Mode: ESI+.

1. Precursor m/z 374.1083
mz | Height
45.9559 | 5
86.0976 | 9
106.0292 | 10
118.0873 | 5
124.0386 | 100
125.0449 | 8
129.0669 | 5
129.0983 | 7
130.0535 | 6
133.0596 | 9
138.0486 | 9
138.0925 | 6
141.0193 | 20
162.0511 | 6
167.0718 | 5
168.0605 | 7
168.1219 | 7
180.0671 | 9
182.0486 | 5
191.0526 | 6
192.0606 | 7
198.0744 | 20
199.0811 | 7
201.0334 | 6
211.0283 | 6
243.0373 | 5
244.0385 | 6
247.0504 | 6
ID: Best ion formula, uncertain: C15H20NO10+. Retention time: 1.0 min.
Peak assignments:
  199.0811 C6H15O7+
  125.0449 C3H9O5+
  124.0386 C6H6NO2+
  106.0292 C6H4NO+

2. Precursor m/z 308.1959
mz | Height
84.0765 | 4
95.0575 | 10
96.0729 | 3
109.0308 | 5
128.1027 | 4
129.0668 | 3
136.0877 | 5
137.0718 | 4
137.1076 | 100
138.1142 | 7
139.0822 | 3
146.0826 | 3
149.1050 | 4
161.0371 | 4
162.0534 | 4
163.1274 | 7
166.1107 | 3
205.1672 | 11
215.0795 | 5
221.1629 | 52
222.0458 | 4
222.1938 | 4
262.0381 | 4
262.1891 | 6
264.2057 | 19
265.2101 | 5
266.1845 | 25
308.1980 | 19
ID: Ion C16H26N3O3+, likely [M+H]+ of C16H25N3O3; structure open. This scan alone may not settle the call. Retention time: 2.5 min.
Peak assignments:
  308.1980 C16H26N3O3+ (precursor)
  264.2057 C15H26N3O+
  137.1076 C8H13N2+
  136.0877 C7H10N3+

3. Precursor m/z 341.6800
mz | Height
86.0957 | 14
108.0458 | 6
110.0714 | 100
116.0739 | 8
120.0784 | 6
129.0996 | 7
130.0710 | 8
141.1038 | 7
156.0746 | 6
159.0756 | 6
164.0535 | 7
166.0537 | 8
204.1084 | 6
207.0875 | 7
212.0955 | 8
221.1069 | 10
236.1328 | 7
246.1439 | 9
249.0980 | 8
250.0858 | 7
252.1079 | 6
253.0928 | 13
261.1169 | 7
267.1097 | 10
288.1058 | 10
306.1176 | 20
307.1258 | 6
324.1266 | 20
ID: Fragments with one fitting formula: 86.0957 C5H12N+. Retention time: 3.1 min.

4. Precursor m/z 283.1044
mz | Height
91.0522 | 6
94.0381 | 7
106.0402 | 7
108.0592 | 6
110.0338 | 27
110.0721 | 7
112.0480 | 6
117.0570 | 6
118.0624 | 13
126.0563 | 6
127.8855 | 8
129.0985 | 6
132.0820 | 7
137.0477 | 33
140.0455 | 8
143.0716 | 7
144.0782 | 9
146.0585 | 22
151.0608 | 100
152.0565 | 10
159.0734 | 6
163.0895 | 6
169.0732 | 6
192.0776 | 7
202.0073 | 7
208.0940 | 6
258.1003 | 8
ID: Ion C11H15N4O5+, likely [M+H]+ of C11H14N4O5; structure open. Retention time: 1.3 min.
Possible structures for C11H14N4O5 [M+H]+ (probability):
  1-Methylinosine, Cn1cnc2c(ncn2C2OC(CO)C(O)C2O)c1=O 0.14
  none of these 0.86
Peak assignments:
  192.0776 C9H10N3O2+
  151.0608 C6H7N4O+
  146.0585 C7H6N4+•
  140.0455 C5H6N3O2+
  137.0477 C7H7NO2+•
  110.0721 C5H8N3+
  106.0402 C5H4N3+

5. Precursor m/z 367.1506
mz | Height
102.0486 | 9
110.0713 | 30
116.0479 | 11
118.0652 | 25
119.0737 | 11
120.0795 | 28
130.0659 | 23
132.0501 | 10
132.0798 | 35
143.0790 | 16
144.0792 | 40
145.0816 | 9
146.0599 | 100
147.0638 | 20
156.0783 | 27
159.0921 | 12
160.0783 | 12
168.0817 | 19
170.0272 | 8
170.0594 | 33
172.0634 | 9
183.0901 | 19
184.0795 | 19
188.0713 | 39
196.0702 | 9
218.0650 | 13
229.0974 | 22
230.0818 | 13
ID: [M+H]+ of C17H22N2O7; probably 1-beta-D-Glucopyranosyl-L-tryptophan, NC(Cc1cn(C2OC(CO)C(O)C(O)C2O)c2ccccc12)C(=O)O or a near isomer. Retention time: 2.2 min.
Possible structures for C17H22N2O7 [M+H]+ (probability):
  1-beta-D-Glucopyranosyl-L-tryptophan, NC(Cc1cn(C2OC(CO)C(O)C(O)C2O)c2ccccc12)C(=O)O 0.33
  Tryptophan 2-C-mannoside, NC(Cc1c(C2OC(CO)C(O)C(O)C2O)[nH]c2ccccc12)C(=O)O 0.25
  NC(Cc1c[nH]c2ccccc12)C(=O)OC1C(O)OC(CO)C(O)C1O 0.05
  O=C(O)C(Cc1c[nH]c2ccccc12)NC1OC(CO)C(O)C(O)C1O 0.03
  none of these 0.34
Peak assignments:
  230.0818 C13H12NO3+
  229.0974 C13H13N2O2+
  218.0650 C8H12NO6+
  188.0713 C11H10NO2+
  170.0594 C11H8NO+
  159.0921 C10H11N2+
  146.0599 C9H8NO+
  132.0798 C9H10N+
  130.0659 C9H8N+
  119.0737 C8H9N+•
  118.0652 C8H8N+

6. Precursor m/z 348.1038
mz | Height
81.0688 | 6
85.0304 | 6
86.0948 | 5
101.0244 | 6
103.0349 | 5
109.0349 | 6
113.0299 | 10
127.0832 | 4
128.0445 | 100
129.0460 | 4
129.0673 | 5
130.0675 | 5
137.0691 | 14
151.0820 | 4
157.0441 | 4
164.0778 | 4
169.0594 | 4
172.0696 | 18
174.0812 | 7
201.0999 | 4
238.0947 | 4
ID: Tentatively Cc1ncc([N+](=O)[O-])n1CCOC1OC(C(=O)O)C(O)C(O)C1O or a related isomer (C12H17N3O9, [M+H]+). Retention time: 1.0 min.
Possible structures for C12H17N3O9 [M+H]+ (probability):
  Cc1ncc([N+](=O)[O-])n1CCOC1OC(C(=O)O)C(O)C(O)C1O 0.59
  none of these 0.41
Peak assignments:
  128.0445 C4H6N3O2+

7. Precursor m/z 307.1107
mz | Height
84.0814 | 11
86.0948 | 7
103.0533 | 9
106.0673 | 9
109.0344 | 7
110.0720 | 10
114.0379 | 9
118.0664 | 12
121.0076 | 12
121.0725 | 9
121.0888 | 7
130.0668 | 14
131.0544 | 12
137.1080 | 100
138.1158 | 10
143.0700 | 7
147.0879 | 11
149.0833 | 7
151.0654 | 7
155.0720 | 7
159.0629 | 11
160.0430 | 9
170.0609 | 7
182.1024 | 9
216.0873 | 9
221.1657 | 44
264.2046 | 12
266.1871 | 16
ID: Fragments with one fitting formula: 137.1080 C8H13N2+, 103.0533 C8H7+, 84.0814 C5H10N+. Retention time: 2.6 min.

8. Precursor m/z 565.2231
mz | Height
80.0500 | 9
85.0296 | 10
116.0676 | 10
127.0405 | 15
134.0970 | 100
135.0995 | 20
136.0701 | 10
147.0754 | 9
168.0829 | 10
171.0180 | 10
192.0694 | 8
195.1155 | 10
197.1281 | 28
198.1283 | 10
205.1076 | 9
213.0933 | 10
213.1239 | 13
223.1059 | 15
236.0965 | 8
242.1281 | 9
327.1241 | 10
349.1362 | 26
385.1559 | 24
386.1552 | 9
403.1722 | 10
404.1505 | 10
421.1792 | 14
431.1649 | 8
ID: Neutral losses: C6H10O5 to 403.1722. Fragments with one fitting formula: 134.0970 C9H12N+, 80.0500 C5H6N+. Retention time: 2.7 min.

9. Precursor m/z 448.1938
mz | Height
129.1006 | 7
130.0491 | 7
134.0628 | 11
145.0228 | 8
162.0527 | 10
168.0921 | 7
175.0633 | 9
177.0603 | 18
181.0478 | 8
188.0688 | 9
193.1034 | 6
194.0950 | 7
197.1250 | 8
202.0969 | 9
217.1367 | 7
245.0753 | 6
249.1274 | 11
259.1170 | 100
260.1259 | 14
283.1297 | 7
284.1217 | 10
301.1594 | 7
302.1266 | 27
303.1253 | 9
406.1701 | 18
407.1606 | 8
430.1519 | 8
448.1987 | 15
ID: Tentatively NC1=NC2NCC(CNc3ccc(C(=O)NC(CCC(=O)O)C(=O)O)cc3)NC2C(=O)N1 (C19H25N7O6, [M+H]+). Likely class: Carboxylic acids and derivatives. This scan alone may not settle the call. Retention time: 2.9 min.
Possible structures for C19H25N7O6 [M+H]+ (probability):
  NC1=NC2NCC(CNc3ccc(C(=O)NC(CCC(=O)O)C(=O)O)cc3)NC2C(=O)N1 0.52
  none of these 0.48
Peak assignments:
  448.1987 C19H26N7O6+ (precursor)
  406.1701 C18H24N5O6+
  303.1253 C18H15N4O+
  284.1217 C10H16N6O4+•
  260.1259 C11H14N7O+
  259.1170 C12H19O6+
  202.0969 C11H12N3O+
  197.1250 C5H17N4O4+
  130.0491 C5H8NO3+

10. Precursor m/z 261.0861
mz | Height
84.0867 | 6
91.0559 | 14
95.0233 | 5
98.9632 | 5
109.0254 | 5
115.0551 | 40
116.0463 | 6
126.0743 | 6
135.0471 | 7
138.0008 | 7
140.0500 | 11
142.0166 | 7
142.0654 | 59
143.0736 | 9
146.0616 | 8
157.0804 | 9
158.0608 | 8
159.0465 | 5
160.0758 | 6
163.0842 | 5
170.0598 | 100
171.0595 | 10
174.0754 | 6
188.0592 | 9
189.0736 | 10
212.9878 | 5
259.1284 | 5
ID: Ion C13H13N2O4+, likely [M+H]+ of C13H12N2O4; structure open. Retention time: 2.9 min.
Peak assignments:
  170.0598 C11H8NO+
  160.0758 C10H10NO+
  158.0608 C10H8NO+
  142.0654 C10H8N+
  140.0500 C10H6N+
  115.0551 C9H7+
  95.0233 C4H3N2O+

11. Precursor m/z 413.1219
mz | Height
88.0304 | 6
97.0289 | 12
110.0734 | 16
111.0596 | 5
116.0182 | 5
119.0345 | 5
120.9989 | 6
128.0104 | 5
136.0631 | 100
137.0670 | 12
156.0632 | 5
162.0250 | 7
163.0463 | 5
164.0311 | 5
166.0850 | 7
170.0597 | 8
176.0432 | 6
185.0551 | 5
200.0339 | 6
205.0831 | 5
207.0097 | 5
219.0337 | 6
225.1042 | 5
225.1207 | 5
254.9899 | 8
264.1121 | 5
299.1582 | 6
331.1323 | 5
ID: Best ion formula, uncertain: C15H21N6O6S+. This scan alone may not settle the call. Retention time: 2.1 min.
Peak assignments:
  219.0337 C9H7N4OS+
  205.0831 C8H9N6O+
  185.0551 C7H9N2O4+
  136.0631 C7H8N2O+•
  97.0289 C5H5O2+

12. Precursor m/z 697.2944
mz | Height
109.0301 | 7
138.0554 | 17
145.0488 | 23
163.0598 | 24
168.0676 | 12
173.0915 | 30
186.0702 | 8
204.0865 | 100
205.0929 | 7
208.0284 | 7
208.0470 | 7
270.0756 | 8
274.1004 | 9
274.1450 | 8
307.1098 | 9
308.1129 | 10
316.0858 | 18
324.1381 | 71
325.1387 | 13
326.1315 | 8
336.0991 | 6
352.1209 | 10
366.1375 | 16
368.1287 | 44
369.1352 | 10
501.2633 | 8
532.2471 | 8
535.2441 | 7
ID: Fragments with one fitting formula: 173.0915 C7H13N2O3+, 138.0554 C7H8NO2+. Retention time: 2.6 min.

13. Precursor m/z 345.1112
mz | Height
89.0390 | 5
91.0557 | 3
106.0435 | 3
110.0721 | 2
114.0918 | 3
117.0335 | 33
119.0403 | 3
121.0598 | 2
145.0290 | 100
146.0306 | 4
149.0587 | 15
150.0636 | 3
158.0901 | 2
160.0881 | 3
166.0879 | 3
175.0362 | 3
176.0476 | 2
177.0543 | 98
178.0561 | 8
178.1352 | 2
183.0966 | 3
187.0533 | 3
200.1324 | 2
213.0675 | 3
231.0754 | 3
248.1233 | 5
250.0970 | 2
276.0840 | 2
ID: Ion C19H18FO5+, likely [M+H]+ of C19H17FO5; structure open. This scan alone may not settle the call. Retention time: 2.8 min.
Possible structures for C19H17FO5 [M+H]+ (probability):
  COc1cc(C=CC(=O)OC(C)C(=O)c2ccc(F)cc2)ccc1O 0.19
  none of these 0.81
Peak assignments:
  177.0543 C10H9O3+
  149.0587 C9H9O2+
  117.0335 C8H5O+

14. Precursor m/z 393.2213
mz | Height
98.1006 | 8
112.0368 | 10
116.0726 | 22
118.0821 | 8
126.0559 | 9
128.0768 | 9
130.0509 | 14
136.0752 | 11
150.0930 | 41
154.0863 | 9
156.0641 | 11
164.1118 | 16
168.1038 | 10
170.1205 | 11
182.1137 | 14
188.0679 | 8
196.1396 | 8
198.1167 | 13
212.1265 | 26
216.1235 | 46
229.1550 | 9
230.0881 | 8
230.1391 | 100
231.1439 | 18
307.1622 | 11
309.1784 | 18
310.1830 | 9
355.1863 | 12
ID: Fragments with one fitting formula: 154.0863 C8H12NO2+. Retention time: 2.7 min.

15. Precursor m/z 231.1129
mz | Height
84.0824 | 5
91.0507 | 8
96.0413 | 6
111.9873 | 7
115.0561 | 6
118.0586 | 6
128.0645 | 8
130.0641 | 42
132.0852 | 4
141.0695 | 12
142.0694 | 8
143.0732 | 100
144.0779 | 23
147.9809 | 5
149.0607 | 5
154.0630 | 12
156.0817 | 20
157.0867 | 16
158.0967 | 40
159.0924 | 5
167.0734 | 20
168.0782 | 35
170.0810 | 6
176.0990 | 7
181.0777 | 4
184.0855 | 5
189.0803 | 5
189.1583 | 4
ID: Tentatively Tetrahydroharman-3-carboxylic acid, CC1NC(C(=O)O)Cc2c1[nH]c1ccccc21 or a related isomer (C13H14N2O2, [M+H]+). Likely class: Harmala alkaloids. This scan alone may not settle the call. Retention time: 3.0 min.
Possible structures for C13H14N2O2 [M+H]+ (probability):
  Tetrahydroharman-3-carboxylic acid, CC1NC(C(=O)O)Cc2c1[nH]c1ccccc21 0.44
  CC1NCC(C(=O)O)c2c1[nH]c1ccccc21 0.05
  CC1NC(=O)C(O)Cc2c1[nH]c1ccccc21 0.04
  CC1c2c([nH]c3ccccc23)CNC1C(=O)O 0.03
  none of these 0.44
Peak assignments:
  167.0734 C12H9N+•
  158.0967 C11H12N+
  143.0732 C10H9N+•
  141.0695 C11H9+
  130.0641 C9H8N+
  91.0507 C2H7N2O2+

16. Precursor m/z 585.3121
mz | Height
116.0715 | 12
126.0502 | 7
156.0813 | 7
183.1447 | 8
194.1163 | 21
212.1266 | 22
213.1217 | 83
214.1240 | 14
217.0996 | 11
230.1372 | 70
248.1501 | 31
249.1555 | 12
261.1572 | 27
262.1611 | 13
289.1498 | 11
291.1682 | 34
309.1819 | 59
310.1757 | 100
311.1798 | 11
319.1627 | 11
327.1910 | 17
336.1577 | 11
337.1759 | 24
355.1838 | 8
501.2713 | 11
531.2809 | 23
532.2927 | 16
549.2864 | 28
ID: Ion C27H45N4O10+, likely [M+H]+ of C27H44N4O10; structure open. Retention time: 2.9 min.
Possible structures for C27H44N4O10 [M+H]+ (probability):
  CC(C)CC(NCC(=O)C(O)C(O)C(O)CO)C(=O)N1CCCC1C(=O)N1CCCC1C(=O)N1CCCC1C(=O)O (in silico) 0.11
  CCC(C)C(NCC(=O)C(O)C(O)C(O)CO)C(=O)N1CCCC1C(=O)N1CCCC1C(=O)N1CCCC1C(=O)O (in silico) 0.03
  none of these 0.86
Peak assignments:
  531.2809 C27H39N4O7+
  337.1759 C17H25N2O5+
  336.1577 C18H24O6+•
  327.1910 C16H27N2O5+
  310.1757 C15H24N3O4+
  309.1819 C16H25N2O4+
  289.1498 C11H21N4O5+
  248.1501 C11H22NO5+
  212.1266 C9H16N4O2+•
  194.1163 C9H14N4O+•
  156.0813 C11H10N+
  116.0715 C5H10NO2+

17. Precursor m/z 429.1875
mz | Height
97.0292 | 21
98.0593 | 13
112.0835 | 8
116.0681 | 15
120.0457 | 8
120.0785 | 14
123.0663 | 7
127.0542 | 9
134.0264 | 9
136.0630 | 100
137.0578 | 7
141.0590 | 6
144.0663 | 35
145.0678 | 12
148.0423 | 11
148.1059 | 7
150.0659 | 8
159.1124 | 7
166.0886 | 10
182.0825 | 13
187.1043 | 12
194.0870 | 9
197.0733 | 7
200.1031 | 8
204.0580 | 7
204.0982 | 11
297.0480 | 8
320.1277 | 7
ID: Best ion formula, uncertain: C20H25N6O5+. Retention time: 2.5 min.
Peak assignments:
  204.0982 C7H14N3O4+
  200.1031 C8H14N3O3+
  159.1124 C7H15N2O2+
  150.0659 C7H8N3O+
  144.0663 C6H10NO3+
  136.0630 C7H8N2O+•
  127.0542 C10H7+
  123.0663 C5H7N4+
  98.0593 C5H8NO+
  97.0292 C5H5O2+

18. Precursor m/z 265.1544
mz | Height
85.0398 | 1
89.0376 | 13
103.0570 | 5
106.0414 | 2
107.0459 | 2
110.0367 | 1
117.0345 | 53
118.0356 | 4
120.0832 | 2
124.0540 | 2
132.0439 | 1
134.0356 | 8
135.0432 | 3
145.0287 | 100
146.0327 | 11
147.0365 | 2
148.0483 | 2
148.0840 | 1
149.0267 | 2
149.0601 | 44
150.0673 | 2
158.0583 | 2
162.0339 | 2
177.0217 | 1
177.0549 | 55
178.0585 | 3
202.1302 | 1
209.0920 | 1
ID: Likely Feruloylputrescine, COc1cc(C=CC(=O)NCCCCN)ccc1O (C14H20N2O3, [M+H]+). Likely class: Cinnamic acids and derivatives. Retention time: 3.0 min.
Possible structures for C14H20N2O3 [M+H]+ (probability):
  Feruloylputrescine, COc1cc(C=CC(=O)NCCCCN)ccc1O 0.77
  none of these 0.23
Peak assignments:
  177.0549 C10H9O3+ feruloyl acylium
  149.0601 C9H9O2+ (*C=Cc1ccc(O)c(OC)c1)
  145.0287 C9H5O2+
  89.0376 C7H5+

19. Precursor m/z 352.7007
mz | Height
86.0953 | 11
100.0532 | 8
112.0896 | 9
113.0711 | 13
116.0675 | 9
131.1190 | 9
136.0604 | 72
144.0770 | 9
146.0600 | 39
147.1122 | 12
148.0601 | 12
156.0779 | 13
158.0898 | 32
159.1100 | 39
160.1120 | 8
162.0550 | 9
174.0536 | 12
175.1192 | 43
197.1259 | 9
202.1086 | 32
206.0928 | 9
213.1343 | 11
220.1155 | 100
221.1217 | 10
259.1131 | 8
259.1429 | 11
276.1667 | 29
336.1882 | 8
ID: Fragments with one fitting formula: 147.1122 C6H15N2O2+, 113.0711 C5H9N2O+. Retention time: 2.9 min.

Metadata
Organism or sample type: Mus musculus
Mass spectrometer: maXis
Preparation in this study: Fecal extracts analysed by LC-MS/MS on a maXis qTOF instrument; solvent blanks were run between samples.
Material: feces
Treatment: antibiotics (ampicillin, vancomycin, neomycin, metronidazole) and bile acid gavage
Time: 24 hours
Method: maXis qTOF, LC-MS/MS
Dataset: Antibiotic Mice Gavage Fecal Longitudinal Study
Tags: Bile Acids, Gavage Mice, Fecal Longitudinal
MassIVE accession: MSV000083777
